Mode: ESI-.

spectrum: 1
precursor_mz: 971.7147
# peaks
124.168 <3>;
135.027 <4>;
161.066 <5>;
176.912 <6>;
213.825 <5>;
237.870 <5>;
253.216 <9> "C16H29O2-";
255.231 <10> "C16H31O2-";
279.232 <15> "C18H31O2-";
281.247 <100> "C18H33O2-";
283.264 <7> "C18H35O2-";
287.164 <13> "C18H23O3-";
456.963 <5>;
459.208 <5>;
500.231 <6>;
609.065 <6>;
771.662 <6>;
889.686 <20> "C57H93O7- (loss of CH6O4)";
907.699 <47> "C57H95O8- (loss of CH2O2 + H2O)";
925.710 <23> "C57H97O9- (loss of CH2O2)"
Annotation: Ion formula probably C58H99O11-. (p = 0.82). RT 8.9 min. Energy setting: 35.

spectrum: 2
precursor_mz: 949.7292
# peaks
163.053 <28> "C13H7-";
180.867 <29>;
243.924 <32>;
253.215 <38> "C16H29O2-";
255.231 <100> "C16H31O2-";
281.247 <84> "C18H33O2-";
421.152 <34>;
811.622 <39> "C54H83O5-"
Annotation: Ion formula probably C63H97O6-. (p = 0.69). RT 8.9 min. Energy setting: 35.

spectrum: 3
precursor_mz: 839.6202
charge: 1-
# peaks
92.897 <18>;
102.958 <18> "C2O3P-";
137.096 <31> "C9H13O-";
255.231 <100> "C16H31O2-";
281.248 <97>;
307.705 <35>;
352.848 <34>;
384.146 <36>
Annotation: Ion formula probably C45H89N2NaO8P-. Another ion of the same compound would help confirm this. (p = 0.62). RT 8.9 min. Energy setting: 35.

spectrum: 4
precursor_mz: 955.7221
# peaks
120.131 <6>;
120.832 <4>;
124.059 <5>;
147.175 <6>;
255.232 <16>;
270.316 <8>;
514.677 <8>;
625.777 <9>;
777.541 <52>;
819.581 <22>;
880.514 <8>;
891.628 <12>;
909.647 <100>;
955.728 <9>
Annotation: Ion formula probably C58H99O10-. Another ion of the same compound would help confirm this. Much of the strong signal is not assigned to this ion. RT 8.9 min. Energy setting: 35.

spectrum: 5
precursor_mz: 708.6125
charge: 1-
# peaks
88.966 <9>;
89.918 <8>;
133.121 <9>;
287.852 <9>;
305.883 <10>;
307.890 <10>;
336.063 <10>;
392.077 <9>;
503.350 <9>;
592.324 <9>;
632.599 <12> "C41H78NO3- (loss of C2H4O3)";
648.329 <11>;
662.612 <100> "C42H80NO4- (loss of CH2O2)"
Annotation: Likely the lipid Cer 42:2;O3 (C42H81NO4, [M+HCOO]-). (p = 0.74). RT 8.9 min. Energy setting: 35.

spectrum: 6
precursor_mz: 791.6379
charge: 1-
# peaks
127.977 <8>;
131.160 <10>;
151.112 <13> "C10H15O-";
177.129 <13> "C12H17O-";
222.116 <15>;
255.231 <17> "C16H31O2-";
309.662 <15>;
342.726 <14>;
363.857 <16>;
439.418 <15> "C28H55O3-";
627.519 <17> "C37H71O7-";
655.551 <100> "C39H75O7-";
745.401 <36>;
745.599 <64> "C46H81O7- (loss of C2H6O)";
791.636 <48> "precursor"
Annotation: Likely formula C48H88O8 ([M-H]-, ion C48H87O8-). This scan alone may not settle the call. (p = 0.92). RT 8.9 min. Energy setting: 35.

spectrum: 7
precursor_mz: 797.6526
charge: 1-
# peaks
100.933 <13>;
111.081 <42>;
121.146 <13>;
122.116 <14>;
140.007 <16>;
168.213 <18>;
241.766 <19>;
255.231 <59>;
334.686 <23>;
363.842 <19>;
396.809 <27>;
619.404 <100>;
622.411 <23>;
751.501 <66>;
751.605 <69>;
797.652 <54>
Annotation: Composition C46H90N2O6P-; not identified further. Another ion of the same compound would help confirm this. Much of the strong signal is not assigned to this ion. RT 8.9 min. Energy setting: 35.

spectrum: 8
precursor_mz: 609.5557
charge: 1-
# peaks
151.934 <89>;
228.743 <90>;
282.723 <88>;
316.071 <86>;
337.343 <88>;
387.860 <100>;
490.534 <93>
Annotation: Likely inorganic or metal-containing ion. (p = 0.65). RT 8.9 min. Energy setting: 35.

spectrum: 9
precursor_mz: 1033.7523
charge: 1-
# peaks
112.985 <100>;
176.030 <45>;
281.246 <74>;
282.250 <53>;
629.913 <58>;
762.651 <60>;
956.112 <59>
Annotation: Composition C60H105O13-; not identified further. Another ion of the same compound would help confirm this. Much of the strong signal is not assigned to this ion. RT 8.9 min. Energy setting: 35.

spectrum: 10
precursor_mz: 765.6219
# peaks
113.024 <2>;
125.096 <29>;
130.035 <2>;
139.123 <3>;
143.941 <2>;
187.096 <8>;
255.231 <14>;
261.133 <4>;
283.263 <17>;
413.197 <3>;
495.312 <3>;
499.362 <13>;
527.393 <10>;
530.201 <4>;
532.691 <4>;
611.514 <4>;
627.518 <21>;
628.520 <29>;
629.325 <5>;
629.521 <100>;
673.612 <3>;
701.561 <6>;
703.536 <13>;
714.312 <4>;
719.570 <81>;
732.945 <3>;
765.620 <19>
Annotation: Ion formula probably C46H85O8-. Much of the strong signal is not assigned to this ion. The spectrum may be mixed. RT 8.9 min. Energy setting: 35.

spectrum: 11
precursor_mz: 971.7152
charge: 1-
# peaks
99.939 <2>;
102.957 <2>;
130.983 <4>;
158.978 <13> "CH3O9-";
243.174 <5> "C17H23O-";
253.216 <5> "C16H29O2-";
255.232 <8> "C16H31O2-";
279.232 <10> "C18H31O2-";
281.247 <100> "C18H33O2-";
287.164 <15> "C18H23O3-";
305.175 <5> "C18H25O4-";
311.823 <3>;
397.308 <7> "C27H41O2-";
455.171 <4> "C25H27O8-";
507.419 <9> "C35H55O2-";
643.453 <6> "C39H63O7-";
755.145 <4>;
889.690 <21> "C57H93O7- (loss of CH6O4)";
907.699 <53> "C57H95O8- (loss of CH2O2 + H2O)";
925.708 <13> "C57H97O9- (loss of CH2O2)"
Annotation: Ion formula probably C58H99O11-. (p = 0.82). RT 9.0 min. Energy setting: 35.

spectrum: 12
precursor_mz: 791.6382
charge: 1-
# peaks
97.065 <6> "C6H9O-";
100.939 <2>;
105.068 <2>;
110.046 <2>;
114.098 <2>;
123.081 <2>;
125.096 <100> "C8H13O-";
135.933 <2>;
169.086 <3>;
187.096 <28> "C9H15O4-";
197.832 <2>;
243.122 <10> "C12H19O5-";
255.231 <16> "C16H31O2-";
255.961 <2>;
261.133 <17> "C12H21O6-";
281.247 <46> "C18H33O2-";
283.263 <41> "C18H35O2-";
309.278 <15> "C20H37O2-";
340.918 <3>;
499.362 <15> "C28H51O7-";
525.378 <31> "C30H53O7-";
527.393 <37> "C30H55O7-";
553.409 <14> "C32H57O7-";
627.520 <4>;
655.549 <25> "C39H75O7-";
745.401 <14>;
745.599 <16> "C46H81O7- (loss of C2H6O)";
791.638 <94> "precursor"
Annotation: Likely formula C48H88O8 ([M-H]-, ion C48H87O8-). Class: Glycerolipids. (p = 0.97). RT 9.0 min. Energy setting: 35.

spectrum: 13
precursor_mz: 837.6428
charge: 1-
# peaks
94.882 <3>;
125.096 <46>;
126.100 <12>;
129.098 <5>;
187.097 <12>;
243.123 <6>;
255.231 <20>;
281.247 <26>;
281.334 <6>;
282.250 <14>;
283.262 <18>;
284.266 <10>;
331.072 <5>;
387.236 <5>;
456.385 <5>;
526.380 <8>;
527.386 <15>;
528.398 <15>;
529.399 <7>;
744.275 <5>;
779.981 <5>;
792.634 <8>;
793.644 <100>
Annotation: Composition C49H89O10-; not identified further. Another ion of the same compound would help confirm this. RT 9.0 min. Energy setting: 35.

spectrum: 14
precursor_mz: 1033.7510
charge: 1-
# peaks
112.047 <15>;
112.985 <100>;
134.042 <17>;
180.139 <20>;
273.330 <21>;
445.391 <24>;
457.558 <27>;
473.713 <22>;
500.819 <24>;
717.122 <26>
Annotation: Composition C60H105O13-; not identified further. Another ion of the same compound would help confirm this. Much of the strong signal is not assigned to this ion. RT 9.0 min. Energy setting: 35.

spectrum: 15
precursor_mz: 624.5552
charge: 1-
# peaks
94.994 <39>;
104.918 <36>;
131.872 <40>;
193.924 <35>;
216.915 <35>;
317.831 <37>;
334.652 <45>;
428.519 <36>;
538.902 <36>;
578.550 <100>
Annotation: Ion formula probably C38H74NO5-. Much of the strong signal is not assigned to this ion. RT 9.0 min. Energy setting: 35.

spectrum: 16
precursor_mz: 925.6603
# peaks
112.985 <100> "C2H2NaO4-";
168.042 <6>;
182.889 <7>;
185.041 <8>;
188.942 <6>;
281.247 <13>;
350.076 <8>;
797.651 <89>
Annotation: Ion formula probably C49H95N2NaO10P-. Another ion of the same compound would help confirm this. (p = 0.71) The spectrum may be mixed. RT 9.0 min. Energy setting: 35.

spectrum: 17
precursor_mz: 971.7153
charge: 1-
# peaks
96.885 <4>;
149.931 <7>;
198.020 <8>;
198.068 <8>;
220.067 <9>;
255.232 <28> "C16H31O2-";
279.232 <18> "C18H31O2-";
281.247 <100> "C18H33O2-";
305.173 <11> "C18H25O4-";
551.135 <9>;
570.930 <10>;
705.660 <11>;
843.698 <11> "C53H95O7-";
907.699 <77> "C57H95O8- (loss of CH2O2 + H2O)";
908.711 <9>;
925.711 <27> "C57H97O9- (loss of CH2O2)";
968.889 <9>
Annotation: Ion formula probably C58H99O11-. (p = 0.82). RT 9.0 min. Energy setting: 35.

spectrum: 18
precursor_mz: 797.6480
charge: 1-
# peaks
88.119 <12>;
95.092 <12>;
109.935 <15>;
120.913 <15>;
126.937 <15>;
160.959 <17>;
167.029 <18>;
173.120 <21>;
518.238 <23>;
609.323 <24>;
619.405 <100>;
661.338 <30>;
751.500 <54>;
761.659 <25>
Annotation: Composition C46H90N2O6P-; not identified further. Another ion of the same compound would help confirm this. Much of the strong signal is not assigned to this ion. RT 9.0 min. Energy setting: 35.

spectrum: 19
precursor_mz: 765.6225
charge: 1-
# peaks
97.065 <4> "C6H9O-";
123.081 <3>;
125.096 <61> "C8H13O-";
177.016 <2>;
187.096 <17> "C9H15O4-";
206.831 <2>;
243.122 <4> "C12H19O5-";
255.231 <34> "C16H31O2-";
261.132 <8> "C12H21O6-";
283.262 <35> "C18H35O2-";
322.124 <3>;
364.812 <3>;
437.139 <3>;
499.362 <25> "C28H51O7-";
527.392 <30> "C30H55O7-";
599.527 <3>;
611.509 <5>;
627.518 <22> "C37H71O7-";
628.520 <26>;
629.521 <100>;
697.884 <3>;
701.559 <5>;
703.538 <10>;
708.344 <3>;
719.372 <7>;
719.570 <81>;
756.494 <3>;
765.621 <51> "precursor"
Annotation: Ion formula probably C46H85O8-. (p = 0.58). RT 9.0 min. Energy setting: 35.

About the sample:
Species: Homo sapiens
Acquired on: Obitrap ID-X Tribrid
This injection: decomposition stage: Fresh; material: tibial bone; clinical group: deceased body donor; method: HILIC, negative ESI, metabolomics; time: 2-10 days (fresh, pre-placement)
Study: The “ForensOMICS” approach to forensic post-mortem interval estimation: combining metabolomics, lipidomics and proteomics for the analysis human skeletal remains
